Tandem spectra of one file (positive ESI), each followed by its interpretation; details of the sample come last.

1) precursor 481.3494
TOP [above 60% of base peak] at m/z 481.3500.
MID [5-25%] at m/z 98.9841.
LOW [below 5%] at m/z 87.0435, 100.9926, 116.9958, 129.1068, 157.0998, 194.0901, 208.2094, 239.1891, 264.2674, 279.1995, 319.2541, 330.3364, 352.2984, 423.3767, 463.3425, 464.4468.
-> By mass alone: 87.0435 C4H7O2+. tR 460 s.

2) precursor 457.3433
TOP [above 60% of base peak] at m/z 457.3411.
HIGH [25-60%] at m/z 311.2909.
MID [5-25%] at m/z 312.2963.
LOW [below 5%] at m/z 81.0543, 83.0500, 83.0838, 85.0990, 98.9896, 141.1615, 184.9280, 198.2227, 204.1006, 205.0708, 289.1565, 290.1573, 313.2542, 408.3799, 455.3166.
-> Best ion formula, uncertain: C24H51NaO4P+. Another ion of the same compound would help confirm this. tR 461 s.

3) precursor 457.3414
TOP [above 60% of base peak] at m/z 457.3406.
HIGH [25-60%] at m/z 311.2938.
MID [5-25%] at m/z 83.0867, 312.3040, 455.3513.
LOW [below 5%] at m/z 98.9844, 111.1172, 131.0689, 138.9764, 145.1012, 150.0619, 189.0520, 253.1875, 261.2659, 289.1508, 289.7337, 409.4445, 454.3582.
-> Best ion formula, uncertain: C24H51NaO4P+. Another ion of the same compound would help confirm this. tR 461 s.

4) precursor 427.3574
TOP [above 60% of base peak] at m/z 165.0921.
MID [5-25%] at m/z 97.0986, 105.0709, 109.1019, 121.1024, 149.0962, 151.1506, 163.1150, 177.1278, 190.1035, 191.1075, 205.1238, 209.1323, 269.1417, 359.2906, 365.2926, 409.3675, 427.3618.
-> Best ion formula, uncertain: C29H47O2+. This scan alone may not settle the call. tR 465 s.

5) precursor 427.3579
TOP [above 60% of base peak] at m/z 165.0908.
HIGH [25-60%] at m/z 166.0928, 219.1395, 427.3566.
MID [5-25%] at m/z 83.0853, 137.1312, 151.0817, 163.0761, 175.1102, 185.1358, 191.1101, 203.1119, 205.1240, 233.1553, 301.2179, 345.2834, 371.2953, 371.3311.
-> Best ion formula, uncertain: C29H47O2+. This scan alone may not settle the call. tR 466 s.

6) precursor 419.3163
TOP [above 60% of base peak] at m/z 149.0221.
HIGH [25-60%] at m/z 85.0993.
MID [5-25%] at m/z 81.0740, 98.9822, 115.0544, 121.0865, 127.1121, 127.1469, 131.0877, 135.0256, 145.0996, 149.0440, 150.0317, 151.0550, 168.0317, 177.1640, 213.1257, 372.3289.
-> Best ion formula, uncertain: C26H43O4+. This scan alone may not settle the call. tR 471 s.

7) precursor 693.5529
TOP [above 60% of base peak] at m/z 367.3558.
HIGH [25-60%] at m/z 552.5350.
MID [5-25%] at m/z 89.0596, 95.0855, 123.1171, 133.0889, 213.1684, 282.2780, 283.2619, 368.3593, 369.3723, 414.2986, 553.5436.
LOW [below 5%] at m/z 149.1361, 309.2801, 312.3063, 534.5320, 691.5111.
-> Tentatively CCCCCCCCCCCCCCCCCCCCCC(=O)OCCOCCOCCOCCOCCOCCOCCOCCO or a related isomer (C38H76O10, [M+H]+). tR 471 s.
Ranked candidates for C38H76O10 [M+H]+: 0.59 CCCCCCCCCCCCCCCCCCCCCC(=O)OCCOCCOCCOCCOCCOCCOCCOCCO | 0.41 other

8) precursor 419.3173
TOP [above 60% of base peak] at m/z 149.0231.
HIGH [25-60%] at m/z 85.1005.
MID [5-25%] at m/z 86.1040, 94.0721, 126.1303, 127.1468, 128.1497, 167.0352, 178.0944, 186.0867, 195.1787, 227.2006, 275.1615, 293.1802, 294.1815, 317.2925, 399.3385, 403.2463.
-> Fragment formulas: 227.2006 C14H27O2+, 149.0231 C8H5O3+, 85.1005 C6H13+. Ion C26H43O4+, likely [M+H]+ of C26H42O4; structure open. tR 472 s.

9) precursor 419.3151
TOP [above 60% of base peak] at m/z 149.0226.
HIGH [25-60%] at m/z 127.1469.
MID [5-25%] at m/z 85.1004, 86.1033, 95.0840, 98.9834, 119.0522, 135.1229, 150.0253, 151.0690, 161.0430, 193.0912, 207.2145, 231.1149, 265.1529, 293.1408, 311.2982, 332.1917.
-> Main product ions: 149.0226 C8H5O3+, 85.1004 C6H13+. Ion C26H43O4+, likely [M+H]+ of C26H42O4; structure open. tR 473 s.

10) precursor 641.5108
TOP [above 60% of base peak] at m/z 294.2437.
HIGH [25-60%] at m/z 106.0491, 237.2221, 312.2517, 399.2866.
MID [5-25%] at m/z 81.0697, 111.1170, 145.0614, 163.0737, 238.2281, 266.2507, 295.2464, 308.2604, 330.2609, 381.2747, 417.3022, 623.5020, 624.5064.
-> Ion C36H69N2O7+, likely [M+H]+ of C36H68N2O7; structure open. Class: Carboxylic acids and derivatives. tR 475 s.
Ranked candidates for C36H68N2O7 [M+H]+: 0.14 Topostin D (D640), CCCCCCCCCCCCCC(CC(=O)NCC(=O)NC(CO)C(=O)O)OC(=O)CCCCCCCCCCCC(C)C | 0.14 CC(C)CCCCCCCCCCCC(=O)OC(CCCCCCCCCCC(C)C)CC(=O)NCC(=O)NC(CO)C(=O)O | 0.04 NAGlySer 15:0/16:0, CCCCCCCCCCCCCCC(=O)OC(CCCCCCCC)CCCCCCC(=O)NCC(=O)NC(CO)C(=O)O | 0.68 other

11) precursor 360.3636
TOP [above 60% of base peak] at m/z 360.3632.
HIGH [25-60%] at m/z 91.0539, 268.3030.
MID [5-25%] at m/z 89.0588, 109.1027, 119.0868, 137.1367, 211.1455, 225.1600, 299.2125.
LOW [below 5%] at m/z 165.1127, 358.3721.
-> Composition C25H46N+; not identified further. This scan alone may not settle the call. tR 476 s.

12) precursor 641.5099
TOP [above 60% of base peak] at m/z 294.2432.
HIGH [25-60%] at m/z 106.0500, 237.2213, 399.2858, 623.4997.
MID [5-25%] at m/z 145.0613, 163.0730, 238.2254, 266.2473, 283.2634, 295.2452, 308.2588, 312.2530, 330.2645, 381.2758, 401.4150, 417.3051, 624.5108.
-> Ion C36H69N2O7+, likely [M+H]+ of C36H68N2O7; structure open. tR 476 s.
Ranked candidates for C36H68N2O7 [M+H]+: 0.14 Topostin D (D640), CCCCCCCCCCCCCC(CC(=O)NCC(=O)NC(CO)C(=O)O)OC(=O)CCCCCCCCCCCC(C)C | 0.14 CC(C)CCCCCCCCCCCC(=O)OC(CCCCCCCCCCC(C)C)CC(=O)NCC(=O)NC(CO)C(=O)O | 0.04 NAGlySer 15:0/16:0, CCCCCCCCCCCCCCC(=O)OC(CCCCCCCC)CCCCCCC(=O)NCC(=O)NC(CO)C(=O)O | 0.68 other

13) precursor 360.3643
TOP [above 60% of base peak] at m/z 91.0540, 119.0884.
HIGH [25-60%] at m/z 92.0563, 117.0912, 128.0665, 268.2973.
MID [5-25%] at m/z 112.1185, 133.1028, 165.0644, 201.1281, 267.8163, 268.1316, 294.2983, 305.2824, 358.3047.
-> By mass alone: 117.0912 C6H13O2+, 91.0540 C7H7+. Possible markers: 91.0540 (benzyl or tropylium). tR 476 s.

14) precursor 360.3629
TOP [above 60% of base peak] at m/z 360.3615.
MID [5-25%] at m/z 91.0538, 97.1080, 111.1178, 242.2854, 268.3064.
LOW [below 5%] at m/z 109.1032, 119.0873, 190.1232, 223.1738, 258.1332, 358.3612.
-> Peaks explained: 242.2854 C16H36N+, 111.1178 C8H15+, 91.0538 C7H7+. Composition C25H46N+; not identified further. tR 478 s.

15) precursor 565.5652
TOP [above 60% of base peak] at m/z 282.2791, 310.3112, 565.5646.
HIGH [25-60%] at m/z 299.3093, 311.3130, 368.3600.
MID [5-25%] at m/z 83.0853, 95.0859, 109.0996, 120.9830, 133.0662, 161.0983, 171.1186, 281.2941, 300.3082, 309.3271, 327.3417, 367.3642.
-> Tentatively N-[2-(hexadecanoylamino)ethyl]octadecanamide, CCCCCCCCCCCCCCCCCC(=O)NCCNC(=O)CCCCCCCCCCCCCCC or a related isomer (C36H72N2O2, [M+H]+). This scan alone may not settle the call. tR 483 s.
Ranked candidates for C36H72N2O2 [M+H]+: 0.69 N-[2-(hexadecanoylamino)ethyl]octadecanamide, CCCCCCCCCCCCCCCCCC(=O)NCCNC(=O)CCCCCCCCCCCCCCC | 0.31 other

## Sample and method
Organism or sample type: Homo sapiens
Acquired on: maXis
Run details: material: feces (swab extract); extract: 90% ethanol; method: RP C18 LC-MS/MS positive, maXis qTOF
Data set: AMG 500 antibiotics 09222016
